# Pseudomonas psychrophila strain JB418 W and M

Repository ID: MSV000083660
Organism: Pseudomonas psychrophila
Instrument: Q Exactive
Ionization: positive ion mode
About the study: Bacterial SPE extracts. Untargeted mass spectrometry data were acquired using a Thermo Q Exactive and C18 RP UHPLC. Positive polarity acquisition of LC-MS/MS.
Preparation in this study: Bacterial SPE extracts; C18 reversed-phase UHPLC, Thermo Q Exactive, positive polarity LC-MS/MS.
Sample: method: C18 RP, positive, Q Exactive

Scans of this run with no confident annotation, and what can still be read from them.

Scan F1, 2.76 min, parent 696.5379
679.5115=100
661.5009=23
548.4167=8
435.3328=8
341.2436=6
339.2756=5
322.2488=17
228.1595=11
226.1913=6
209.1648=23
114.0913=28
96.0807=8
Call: [M+NH4]+ of C36H66N6O6; best candidate, uncertain: O=C1CCCCCNC(=O)CCCCCNC(=O)CCCCCNC(=O)CCCCCNC(=O)CCCCCNC(=O)CCCCCN1.
Candidates for C36H66N6O6 [M+NH4]+, with the chance of each: O=C1CCCCCNC(=O)CCCCCNC(=O)CCCCCNC(=O)CCCCCNC(=O)CCCCCNC(=O)CCCCCN1 (58%) | none of these (42%)
Peak formulas, by exact mass: 96.0807: C6H10N+ | 114.0913: C6H12NO+ | 209.1648: C12H21N2O+ | 226.1913: C12H24N3O+ | 228.1595: C12H22NO3+ | 322.2488: C18H32N3O2+ | 339.2756: C18H35N4O2+ | 435.3328: C24H43N4O3+ | 548.4167: C30H54N5O4+ | 661.5009: C36H65N6O5+ (loss of H2O + NH3) | 679.5115: C36H67N6O6+ (loss of NH3)

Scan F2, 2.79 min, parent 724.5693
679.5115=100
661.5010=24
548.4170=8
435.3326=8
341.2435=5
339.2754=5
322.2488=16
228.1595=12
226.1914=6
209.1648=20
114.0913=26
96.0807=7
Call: Mass differences fit C2H7N to 679.5115. By mass alone: 96.0807 C6H10N+. Candidate ion formulas, none certain: C37H78N3O10+ (score 0.18, explains 100%). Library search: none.

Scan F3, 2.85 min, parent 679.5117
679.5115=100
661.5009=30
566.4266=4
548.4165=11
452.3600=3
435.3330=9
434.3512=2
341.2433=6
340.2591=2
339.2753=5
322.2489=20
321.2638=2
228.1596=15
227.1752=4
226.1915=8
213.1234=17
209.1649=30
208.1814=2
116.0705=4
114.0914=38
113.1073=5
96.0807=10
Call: Ion formula probably C36H67N6O6+.
Peak formulas, by exact mass: 96.0807: C6H10N+ | 113.1073: C6H13N2+ | 114.0914: C6H12NO+ | 116.0705: C5H10NO2+ | 208.1814: C12H22N3+ | 209.1649: C12H21N2O+ | 213.1234: C10H17N2O3+ | 226.1915: C12H24N3O+ | 227.1752: C12H23N2O2+ | 228.1596: C12H22NO3+ | 322.2489: C18H32N3O2+ | 339.2753: C18H35N4O2+ | 340.2591: C18H34N3O3+ | 435.3330: C24H43N4O3+ | 452.3600: C24H46N5O3+ | 548.4165: C30H54N5O4+ | 566.4266: C30H56N5O5+ | 661.5009: C36H65N6O5+ (loss of H2O) | 679.5115: precursor

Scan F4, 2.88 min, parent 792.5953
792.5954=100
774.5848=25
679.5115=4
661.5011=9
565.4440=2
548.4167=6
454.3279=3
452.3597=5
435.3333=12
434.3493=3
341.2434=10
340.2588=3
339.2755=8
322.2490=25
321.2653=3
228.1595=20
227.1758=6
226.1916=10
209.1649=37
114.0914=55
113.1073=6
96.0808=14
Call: Mass differences fit H2O to 774.5848. By mass alone: 114.0914 C6H12NO+, 113.1073 C6H13N2+, 96.0808 C6H10N+. Formula: undetermined. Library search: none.

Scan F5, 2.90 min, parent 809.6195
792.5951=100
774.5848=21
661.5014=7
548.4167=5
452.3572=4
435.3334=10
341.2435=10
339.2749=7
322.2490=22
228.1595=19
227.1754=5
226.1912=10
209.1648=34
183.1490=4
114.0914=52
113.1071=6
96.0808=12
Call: Ion formula probably C42H81N8O7+.
Candidates for C42H77N7O7 [M+NH4]+, with the chance of each: O=C1CCCCCNC(=O)CCCCCNC(=O)CCCCCNC(=O)CCCCCNC(=O)CCCCCNC(=O)CCCCCNC(=O)CCCCCN1 (23%) | none of these (77%)
Peak formulas, by exact mass: 96.0808: C6H10N+ | 113.1071: C6H13N2+ | 114.0914: C6H12NO+ | 183.1490: C10H19N2O+ | 209.1648: C12H21N2O+ | 226.1912: C12H24N3O+ | 227.1754: C12H23N2O2+ | 228.1595: C12H22NO3+ | 322.2490: C18H32N3O2+ | 339.2749: C18H35N4O2+ | 548.4167: C30H54N5O4+ | 774.5848: C42H76N7O6+ (loss of H2O + NH3) | 792.5951: C42H78N7O7+ (loss of NH3)

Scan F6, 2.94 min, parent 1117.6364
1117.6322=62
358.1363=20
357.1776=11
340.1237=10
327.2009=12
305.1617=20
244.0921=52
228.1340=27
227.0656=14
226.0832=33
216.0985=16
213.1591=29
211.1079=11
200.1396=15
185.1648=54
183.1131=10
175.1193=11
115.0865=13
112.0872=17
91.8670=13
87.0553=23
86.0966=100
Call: By mass alone: 115.0865 C5H11N2O+, 87.0553 C3H7N2O+, 86.0966 C5H12N+. Often a marker: 86.0966 (leucine or isoleucine immonium); isomers are possible. Formula: undetermined. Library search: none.

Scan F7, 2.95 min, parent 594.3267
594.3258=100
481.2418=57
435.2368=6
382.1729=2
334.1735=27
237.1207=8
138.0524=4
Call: Tentatively CC(C)CC(NC(=O)C(Cc1ccccc1)NC(=O)C1CCCN1C(=O)C1CCCN1C(=O)C(N)C(C)C)C(=O)O or a related isomer (C30H45N5O6, [M+Na]+). Likely class: Polypeptides.
Candidates for C30H45N5O6 [M+Na]+, with the chance of each: CC(C)CC(NC(=O)C(Cc1ccccc1)NC(=O)C1CCCN1C(=O)C1CCCN1C(=O)C(N)C(C)C)C(=O)O (37%) | CCC(C)C(NC(=O)C(Cc1ccccc1)NC(=O)C1CCCN1C(=O)C1CCCN1C(=O)C(N)C(C)C)C(=O)O (in silico) (7%) | none of these (56%)
Peak formulas, by exact mass: 138.0524: C5H9NNaO2+ | 481.2418: C24H34N4NaO5+ | 594.3258: precursor

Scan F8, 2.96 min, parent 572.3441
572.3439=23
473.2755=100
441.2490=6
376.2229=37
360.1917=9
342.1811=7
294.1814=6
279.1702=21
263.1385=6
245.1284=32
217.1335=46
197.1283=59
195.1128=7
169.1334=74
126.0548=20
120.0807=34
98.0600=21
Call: Tentatively CC(C)CC(NC(=O)C(Cc1ccccc1)NC(=O)C1CCCN1C(=O)C1CCCN1C(=O)C(N)C(C)C)C(=O)O or a related isomer (C30H45N5O6, [M+H]+). Likely class: Polypeptides.
Candidates for C30H45N5O6 [M+H]+, with the chance of each: CC(C)CC(NC(=O)C(Cc1ccccc1)NC(=O)C1CCCN1C(=O)C1CCCN1C(=O)C(N)C(C)C)C(=O)O (57%) | CCC(C)C(NC(=O)C(Cc1ccccc1)NC(=O)C1CCCN1C(=O)C1CCCN1C(=O)C(N)C(C)C)C(=O)O (in silico) (5%) | none of these (38%)
Peak formulas, by exact mass: 98.0600: C5H8NO+ | 120.0807: C8H10N+ | 126.0548: C6H8NO2+ | 169.1334: C9H17N2O+ | 195.1128: C10H15N2O2+ | 197.1283: C10H17N2O2+ | 217.1335: C13H17N2O+ | 245.1284: C14H17N2O2+ | 263.1385: C14H19N2O3+ | 279.1702: C15H23N2O3+ | 294.1814: C15H24N3O3+ | 342.1811: C19H24N3O3+ | 360.1917: C19H26N3O4+ | 376.2229: C20H30N3O4+ | 441.2490: C24H33N4O4+ | 473.2755: C25H37N4O5+ (loss of C5H9NO) | 572.3439: precursor

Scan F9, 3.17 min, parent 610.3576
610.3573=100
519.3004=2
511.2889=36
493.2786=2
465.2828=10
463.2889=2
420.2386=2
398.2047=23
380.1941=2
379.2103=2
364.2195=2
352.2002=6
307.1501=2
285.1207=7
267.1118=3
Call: Tentatively CCC(C)C(NC(=O)C(NC(=O)C1CCCN1C(=O)C(N)Cc1ccccc1)C(C)CC)C(=O)NC(C(=O)O)C(C)C or a related isomer (C31H49N5O6, [M+Na]+). Likely class: Polypeptides.
Peak formulas, by exact mass: 465.2828: C25H38N4NaO3+ | 610.3573: precursor

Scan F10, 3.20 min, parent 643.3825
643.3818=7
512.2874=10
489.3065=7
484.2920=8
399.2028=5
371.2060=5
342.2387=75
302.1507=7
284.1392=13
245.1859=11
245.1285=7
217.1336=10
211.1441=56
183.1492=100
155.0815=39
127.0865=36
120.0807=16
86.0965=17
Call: Tentatively CCC(C)C(NC(=O)C1CCCN1C(=O)C(Cc1ccccc1)NC(=O)C1CCCN1C(=O)CN)C(=O)NC(CC(C)C)C(=O)O or a related isomer (C33H50N6O7, [M+H]+). Likely class: Polypeptides.
Candidates for C33H50N6O7 [M+H]+, with the chance of each: CCC(C)C(NC(=O)C(NC(=O)C1CCCN1C(=O)C(Cc1ccccc1)NC(=O)C1CCCN1C(=O)CN)C(C)CC)C(=O)O (9%) | CCC(C)C(NC(=O)C1CCCN1C(=O)C(Cc1ccccc1)NC(=O)C1CCCN1C(=O)CN)C(=O)NC(CC(C)C)C(=O)O (3%) | none of these (88%)
Peak formulas, by exact mass: 86.0965: C5H12N+ | 120.0807: C8H10N+ | 127.0865: C6H11N2O+ | 155.0815: C7H11N2O2+ | 183.1492: C10H19N2O+ | 211.1441: C11H19N2O2+ | 217.1336: C13H17N2O+ | 245.1285: C14H17N2O2+ | 245.1859: C12H25N2O3+ | 284.1392: C16H18N3O2+ | 302.1507: C16H20N3O3+ | 342.2387: C17H32N3O4+ | 399.2028: C21H27N4O4+ | 484.2920: C26H38N5O4+ | 489.3065: C26H41N4O5+ | 512.2874: C27H38N5O5+ | 643.3818: precursor

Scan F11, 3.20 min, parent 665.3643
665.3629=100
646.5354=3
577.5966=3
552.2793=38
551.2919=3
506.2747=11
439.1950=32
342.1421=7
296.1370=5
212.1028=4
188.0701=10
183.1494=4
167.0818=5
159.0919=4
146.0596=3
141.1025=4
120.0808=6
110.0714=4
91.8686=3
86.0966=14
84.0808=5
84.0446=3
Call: Ion formula probably C33H50N6NaO7+.
Peak formulas, by exact mass: 84.0446: C4H6NO+ | 84.0808: C5H10N+ | 86.0966: C5H12N+ | 110.0714: C5H8N3+ | 120.0808: C8H10N+ | 141.1025: C7H13N2O+ | 146.0596: C9H8NO+ | 159.0919: C10H11N2+ | 167.0818: C8H11N2O2+ | 183.1494: C10H19N2O+ | 188.0701: C11H10NO2+ | 212.1028: C9H14N3O3+ | 665.3629: precursor

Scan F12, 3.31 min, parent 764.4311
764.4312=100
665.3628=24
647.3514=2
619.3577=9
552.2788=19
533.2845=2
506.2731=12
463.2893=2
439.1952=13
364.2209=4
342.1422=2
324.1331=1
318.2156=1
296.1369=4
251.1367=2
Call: Tentatively CCC(C)C(NC(=O)C(NC(=O)C1CCCN1C(=O)C(Cc1ccccc1)NC(=O)C1CCCN1C(=O)CN)C(C)CC)C(=O)NC(C(=O)O)C(C)C or a related isomer (C38H59N7O8, [M+Na]+). Likely class: Polypeptides.
Candidates for C38H59N7O8 [M+Na]+, with the chance of each: CCC(C)C(NC(=O)C(NC(=O)C1CCCN1C(=O)C(Cc1ccccc1)NC(=O)C1CCCN1C(=O)CN)C(C)CC)C(=O)NC(C(=O)O)C(C)C (34%) | CCC(C)C(NC(=O)C1CCCN1C(=O)C(Cc1ccccc1)NC(=O)C1CCCN1C(=O)CN)C(=O)NC(CC(C)C)C(=O)NC(C(=O)O)C(C)C (16%) | none of these (50%)
Peak formulas, by exact mass: 251.1367: C11H20N2NaO3+ | 318.2156: C16H29N3NaO2+ | 647.3514: C33H48N6NaO6+ | 764.4312: precursor

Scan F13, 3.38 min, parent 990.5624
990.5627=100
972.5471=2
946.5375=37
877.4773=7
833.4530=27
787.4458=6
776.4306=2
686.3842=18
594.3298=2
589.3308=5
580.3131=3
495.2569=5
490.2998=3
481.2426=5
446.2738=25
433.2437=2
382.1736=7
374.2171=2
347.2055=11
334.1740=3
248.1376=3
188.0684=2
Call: Tentatively CC(C)CC(NC(=O)C(Cc1ccccc1)NC(=O)C1CCCN1C(=O)C1CCCN1C(=O)C(NC(=O)C(NC(=O)C(NC(=O)C1CCCN1C(=O)C(N)C(C)O)C(C)C)C(C)C)C(C)C)C(=O)O or a related isomer (C49H77N9O11, [M+Na]+). Likely class: Polypeptides.
Candidates for C49H77N9O11 [M+Na]+, with the chance of each: CC(C)CC(NC(=O)C(Cc1ccccc1)NC(=O)C1CCCN1C(=O)C1CCCN1C(=O)C(NC(=O)C(NC(=O)C(NC(=O)C1CCCN1C(=O)C(N)C(C)O)C(C)C)C(C)C)C(C)C)C(=O)O (18%) | none of these (82%)

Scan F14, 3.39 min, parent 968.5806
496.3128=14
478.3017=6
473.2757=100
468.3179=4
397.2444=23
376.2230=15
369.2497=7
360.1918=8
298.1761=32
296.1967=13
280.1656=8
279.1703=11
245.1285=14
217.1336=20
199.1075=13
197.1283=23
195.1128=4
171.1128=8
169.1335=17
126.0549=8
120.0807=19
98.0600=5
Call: Tentatively CC(C)CC(NC(=O)C(Cc1ccccc1)NC(=O)C1CCCN1C(=O)C1CCCN1C(=O)C(NC(=O)C(NC(=O)C(NC(=O)C1CCCN1C(=O)C(N)C(C)O)C(C)C)C(C)C)C(C)C)C(=O)O or a related isomer (C49H77N9O11, [M+H]+). Likely class: Polypeptides.
Candidates for C49H77N9O11 [M+H]+, with the chance of each: CC(C)CC(NC(=O)C(Cc1ccccc1)NC(=O)C1CCCN1C(=O)C1CCCN1C(=O)C(NC(=O)C(NC(=O)C(NC(=O)C1CCCN1C(=O)C(N)C(C)O)C(C)C)C(C)C)C(C)C)C(=O)O (29%) | none of these (71%)
Peak formulas, by exact mass: 98.0600: C5H8NO+ | 120.0807: C8H10N+ | 126.0549: C6H8NO2+ | 169.1335: C9H17N2O+ | 171.1128: C8H15N2O2+ | 195.1128: C10H15N2O2+ | 197.1283: C10H17N2O2+ | 199.1075: C9H15N2O3+ | 217.1336: C13H17N2O+ | 245.1285: C14H17N2O2+ | 279.1703: C15H23N2O3+ | 280.1656: C14H22N3O3+ | 296.1967: C15H26N3O3+

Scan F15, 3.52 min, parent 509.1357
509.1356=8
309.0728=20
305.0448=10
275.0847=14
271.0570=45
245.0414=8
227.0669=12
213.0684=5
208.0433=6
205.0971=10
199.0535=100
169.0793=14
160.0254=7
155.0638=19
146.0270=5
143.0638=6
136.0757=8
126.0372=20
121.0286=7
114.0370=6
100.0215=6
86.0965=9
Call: Likely formula C22H28N4O4S3 ([M+H]+, ion C22H29N4O4S3+).
Peak formulas, by exact mass: 86.0965: C5H12N+ | 100.0215: C4H6NS+ | 114.0370: C5H8NS+ | 121.0286: C7H5O2+ | 126.0372: C6H8NS+ | 136.0757: C8H10NO+ | 143.0638: C6H11N2S+ | 146.0270: C5H8NO2S+ | 155.0638: C7H11N2S+ | 160.0254: C6H10NS2+ | 169.0793: C8H13N2S+ | 205.0971: C11H13N2O2+ | 208.0433: C10H10NO2S+ | 213.0684: C9H13N2O2S+ | 227.0669: C10H15N2S2+ | 309.0728: C14H17N2O2S2+ | 509.1356: precursor

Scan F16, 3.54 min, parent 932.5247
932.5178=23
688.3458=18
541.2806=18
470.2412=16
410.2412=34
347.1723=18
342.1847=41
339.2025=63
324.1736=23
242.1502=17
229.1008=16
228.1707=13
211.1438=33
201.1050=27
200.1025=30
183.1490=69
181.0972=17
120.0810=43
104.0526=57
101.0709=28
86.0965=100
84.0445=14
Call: Likely formula C45H73N9O10S ([M+H]+, ion C45H74N9O10S+). Likely class: Polypeptides.
Peak formulas, by exact mass: 84.0445: C4H6NO+ | 86.0965: C5H12N+ | 101.0709: C4H9N2O+ | 104.0526: C4H10NS+ | 120.0810: C8H10N+ | 183.1490: C10H19N2O+ | 228.1707: C11H22N3O2+ | 932.5178: precursor

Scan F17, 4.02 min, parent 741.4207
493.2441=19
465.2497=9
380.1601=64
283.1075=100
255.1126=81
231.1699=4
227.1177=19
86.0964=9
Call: Ion formula probably C38H57N6O9+. This ion alone may not settle the call.
Peak formulas, by exact mass: 86.0964: C5H12N+ | 227.1177: C14H15N2O+ | 231.1699: C11H23N2O3+ | 255.1126: C15H15N2O2+ | 283.1075: C16H15N2O3+ | 380.1601: C21H22N3O4+

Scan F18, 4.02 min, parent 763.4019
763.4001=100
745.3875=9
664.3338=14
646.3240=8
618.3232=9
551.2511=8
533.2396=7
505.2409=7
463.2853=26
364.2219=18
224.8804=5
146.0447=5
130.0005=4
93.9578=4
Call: Likely formula C38H56N6O9 ([M+Na]+, ion C38H56N6NaO9+).
Peak formulas, by exact mass: 551.2511: C29H35N4O7+ | 745.3875: C38H54N6NaO8+ (loss of H2O) | 763.4001: precursor

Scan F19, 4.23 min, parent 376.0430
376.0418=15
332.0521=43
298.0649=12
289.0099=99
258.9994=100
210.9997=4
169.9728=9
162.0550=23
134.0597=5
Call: Mass differences fit CO2 to 332.0521. Candidate ion formulas, none certain: C16H14N3O4S2+ (score 0.57, explains 96%). If right, neutral C16H13N3O4S2, [M+H]+. Assuming C16H14N3O4S2+: main product ions: 332.0521 C15H14N3O2S2+, 298.0649 C15H12N3O2S+, 289.0099 C13H9N2O2S2+, 258.9994 C12H7N2OS2+, 210.9997 C8H7N2OS2+, 169.9728 C6H4NOS2+, 162.0550 C9H8NO2+, 134.0597 C8H8NO+. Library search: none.

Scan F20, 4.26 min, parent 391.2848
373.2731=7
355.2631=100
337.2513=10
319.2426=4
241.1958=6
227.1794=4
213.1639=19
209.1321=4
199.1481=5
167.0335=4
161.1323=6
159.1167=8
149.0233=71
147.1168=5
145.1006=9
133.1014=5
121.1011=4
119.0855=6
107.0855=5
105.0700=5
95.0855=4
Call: Likely 12-Ketolithocholic acid, CC(CCC(=O)O)C1CCC2C3CCC4CC(O)CCC4(C)C3CC(=O)C12C or a close isomer (C24H38O4, [M+H]+). Likely class: Steroids and steroid derivatives.
Candidates for C24H38O4 [M+H]+, with the chance of each: 12-Ketolithocholic acid, CC(CCC(=O)O)C1CCC2C3CCC4CC(O)CCC4(C)C3CC(=O)C12C (28%) | 3beta-Hydroxy-11-oxo-5beta-cholan-24-oic Acid, CC(CCC(=O)O)C1CCC2C3CCC4CC(O)CCC4(C)C3C(=O)CC12C (12%) | 3alpha,7beta-Dihydroxy-5beta-chol-22-en-24-oic Acid, CC(C=CC(=O)O)C1CCC2C3C(O)CC4CC(O)CCC4(C)C3CCC12C (6%) | 7beta-Hydroxy-12-oxo-5beta-cholan-24-oic Acid, CC(CCC(=O)O)C1CCC2C3C(O)CC4CCCCC4(C)C3CC(=O)C12C (5%) | none of these (49%)
Peak formulas, by exact mass: 95.0855: C7H11+ | 105.0700: C8H9+ | 107.0855: C8H11+ | 119.0855: C9H11+ | 121.1011: C9H13+ | 133.1014: C10H13+ | 145.1006: C11H13+ | 147.1168: C11H15+ | 149.0233: C8H5O3+ | 159.1167: C12H15+ | 161.1323: C12H17+ | 167.0335: C8H7O4+ | 199.1481: C15H19+ | 209.1321: C16H17+ | 213.1639: C16H21+ | 227.1794: C17H23+ | 241.1958: C18H25+ | 319.2426: C24H31+ (loss of H8O4) | 337.2513: C24H33O+ (loss of 3 H2O) | 355.2631: C24H35O2+ (loss of 2 H2O) | 373.2731: C24H37O3+ (loss of H2O)

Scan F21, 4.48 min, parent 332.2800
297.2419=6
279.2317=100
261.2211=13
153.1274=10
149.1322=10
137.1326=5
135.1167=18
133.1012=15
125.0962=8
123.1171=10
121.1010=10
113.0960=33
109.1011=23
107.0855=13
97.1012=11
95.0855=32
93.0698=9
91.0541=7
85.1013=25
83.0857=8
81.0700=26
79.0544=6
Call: Likely formula C18H34O4 ([M+NH4]+, ion C18H38NO4+).
Peak formulas, by exact mass: 79.0544: C6H7+ | 81.0700: C6H9+ | 83.0857: C6H11+ | 85.1013: C6H13+ | 91.0541: C7H7+ | 93.0698: C7H9+ | 95.0855: C7H11+ | 97.1012: C7H13+ | 107.0855: C8H11+ | 109.1011: C8H13+ | 113.0960: C7H13O+ | 121.1010: C9H13+ | 123.1171: C9H15+ | 125.0962: C8H13O+ | 133.1012: C10H13+ | 135.1167: C10H15+ | 137.1326: C10H17+ | 149.1322: C11H17+ | 153.1274: C10H17O+ | 261.2211: C18H29O+ (loss of H9NO3) | 279.2317: C18H31O2+ (loss of 2 H2O + NH3) | 297.2419: C18H33O3+ (loss of H2O + NH3)

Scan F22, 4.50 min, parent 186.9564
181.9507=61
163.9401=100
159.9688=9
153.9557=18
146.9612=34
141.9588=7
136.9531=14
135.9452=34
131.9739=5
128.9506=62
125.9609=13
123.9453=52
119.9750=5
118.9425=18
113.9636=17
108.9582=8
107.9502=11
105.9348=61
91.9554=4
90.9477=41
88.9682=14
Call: Likely inorganic or metal-containing ion.
